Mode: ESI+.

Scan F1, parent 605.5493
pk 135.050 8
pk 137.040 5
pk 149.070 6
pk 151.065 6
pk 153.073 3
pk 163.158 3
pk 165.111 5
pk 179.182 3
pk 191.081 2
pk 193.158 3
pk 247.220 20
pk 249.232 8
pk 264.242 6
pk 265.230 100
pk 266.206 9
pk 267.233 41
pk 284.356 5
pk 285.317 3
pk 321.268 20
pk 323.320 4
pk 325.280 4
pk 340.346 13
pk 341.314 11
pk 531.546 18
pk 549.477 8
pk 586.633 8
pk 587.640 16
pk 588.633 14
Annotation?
Composition C39H73O4+; not identified further. This scan alone may not settle the call. RT 3547 s.

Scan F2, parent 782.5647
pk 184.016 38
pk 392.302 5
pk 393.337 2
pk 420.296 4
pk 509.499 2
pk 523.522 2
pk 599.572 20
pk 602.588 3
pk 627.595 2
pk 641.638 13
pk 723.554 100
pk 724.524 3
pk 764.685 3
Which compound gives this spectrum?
Tentative composition C42H82NNaO8P+. This scan alone may not settle the call. (p = 0.53). RT 3500 s.

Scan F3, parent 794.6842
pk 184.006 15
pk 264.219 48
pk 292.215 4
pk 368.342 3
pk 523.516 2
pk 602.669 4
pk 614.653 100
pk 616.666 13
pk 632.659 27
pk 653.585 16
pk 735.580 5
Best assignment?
Composition C48H92NO7+; not identified further. This scan alone may not settle the call. RT 3492 s.

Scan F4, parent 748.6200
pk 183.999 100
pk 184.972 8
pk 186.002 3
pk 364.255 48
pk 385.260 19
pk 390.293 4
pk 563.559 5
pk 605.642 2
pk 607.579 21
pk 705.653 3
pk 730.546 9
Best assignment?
Tentative composition C42H87NO7P+. This scan alone may not settle the call. RT 3555 s.

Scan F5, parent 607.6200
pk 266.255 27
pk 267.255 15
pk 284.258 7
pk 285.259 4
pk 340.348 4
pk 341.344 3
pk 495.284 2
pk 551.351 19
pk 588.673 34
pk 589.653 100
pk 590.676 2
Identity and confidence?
Tentative composition C40H80NO2+. The selected precursor is its M+1 isotope peak. RT 3477 s.

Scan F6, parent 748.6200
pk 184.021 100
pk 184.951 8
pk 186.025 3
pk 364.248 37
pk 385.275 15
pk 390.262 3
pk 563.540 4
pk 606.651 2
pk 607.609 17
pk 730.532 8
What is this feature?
Tentative composition C42H87NO7P+. This scan alone may not settle the call. Some main peaks are unassigned, so the spectrum may be mixed. RT 3485 s.

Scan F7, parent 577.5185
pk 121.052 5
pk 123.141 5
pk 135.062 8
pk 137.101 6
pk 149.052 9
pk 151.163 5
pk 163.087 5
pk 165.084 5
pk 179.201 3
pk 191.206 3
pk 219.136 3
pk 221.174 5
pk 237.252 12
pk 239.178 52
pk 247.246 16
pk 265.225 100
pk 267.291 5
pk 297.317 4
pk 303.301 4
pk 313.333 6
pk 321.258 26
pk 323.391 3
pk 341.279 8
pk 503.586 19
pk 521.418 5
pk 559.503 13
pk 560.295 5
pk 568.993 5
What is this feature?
Composition C37H69O4+; not identified further. This scan alone may not settle the call. RT 3524 s.

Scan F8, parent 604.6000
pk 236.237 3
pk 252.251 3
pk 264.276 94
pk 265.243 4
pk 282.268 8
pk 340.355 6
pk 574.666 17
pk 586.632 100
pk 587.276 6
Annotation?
Composition C40H78NO2+; not identified further. This scan alone may not settle the call. Some main peaks are unassigned, so the spectrum may be mixed. RT 3484 s.

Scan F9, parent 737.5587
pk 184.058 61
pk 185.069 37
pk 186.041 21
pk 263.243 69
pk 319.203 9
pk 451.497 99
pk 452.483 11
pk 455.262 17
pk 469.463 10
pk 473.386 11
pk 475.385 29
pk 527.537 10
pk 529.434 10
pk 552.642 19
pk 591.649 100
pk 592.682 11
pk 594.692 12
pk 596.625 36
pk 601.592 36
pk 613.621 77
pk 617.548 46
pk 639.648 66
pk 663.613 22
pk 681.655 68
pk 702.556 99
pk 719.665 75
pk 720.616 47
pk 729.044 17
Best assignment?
Tentative composition C42H78N2O6P+. This scan alone may not settle the call. Some main peaks are unassigned, so the spectrum may be mixed. RT 3468 s.

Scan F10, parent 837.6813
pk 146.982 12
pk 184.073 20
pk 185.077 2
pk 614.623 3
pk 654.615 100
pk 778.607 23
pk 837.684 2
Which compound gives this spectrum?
Probably SM 42:1;O2, C47H95N2O6P, as [M+Na]+. (p = 0.81). RT 3469 s.

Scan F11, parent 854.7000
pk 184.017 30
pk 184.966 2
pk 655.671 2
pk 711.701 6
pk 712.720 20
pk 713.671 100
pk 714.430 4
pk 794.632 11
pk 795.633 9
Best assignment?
Tentative composition C50H97NO7P+. This scan alone may not settle the call. (p = 0.84). RT 3498 s.

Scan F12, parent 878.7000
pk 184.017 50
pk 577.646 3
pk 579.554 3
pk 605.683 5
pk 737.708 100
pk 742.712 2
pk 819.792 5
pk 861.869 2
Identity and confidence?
Tentative composition C52H97NO7P+. This scan alone may not settle the call. (p = 0.69). RT 3525 s.

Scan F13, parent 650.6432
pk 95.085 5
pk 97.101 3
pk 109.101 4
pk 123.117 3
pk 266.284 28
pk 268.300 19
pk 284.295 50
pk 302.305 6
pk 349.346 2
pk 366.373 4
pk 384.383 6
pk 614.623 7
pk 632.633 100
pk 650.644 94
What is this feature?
A weak lead: Cer 42:1;O2, C42H83NO3, [M+H]+. (p = 0.51). RT 3504 s.

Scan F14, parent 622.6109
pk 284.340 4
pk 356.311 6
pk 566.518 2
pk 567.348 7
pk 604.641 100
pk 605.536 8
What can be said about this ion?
Composition C40H80NO3+; not identified further. This scan alone may not settle the call. Some main peaks are unassigned, so the spectrum may be mixed. RT 3494 s.

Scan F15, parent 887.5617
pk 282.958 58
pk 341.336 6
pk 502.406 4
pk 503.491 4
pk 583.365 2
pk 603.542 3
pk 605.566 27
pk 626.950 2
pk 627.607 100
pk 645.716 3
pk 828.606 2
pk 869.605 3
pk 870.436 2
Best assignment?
C45H85NaO13P+; most likely C45H85O13P as [M+Na]+. No structure assigned. This scan alone may not settle the call. (p = 0.92). RT 3533 s.

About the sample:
Species: Homo sapiens
Mass spectrometer: LTQ Orbitrap Velos
Preparation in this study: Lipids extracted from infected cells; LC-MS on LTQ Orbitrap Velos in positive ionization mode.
Sample metadata: strain: 2B4; treatment: icSARS-CoV delta ORF6 mutant infection; method: lipidomics, positive ionization, LTQ Orbitrap Velos; dose: MOI 5; material: cells; time: 12 h post-infection
Title: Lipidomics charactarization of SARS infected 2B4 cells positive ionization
Tags: proteomics
Repository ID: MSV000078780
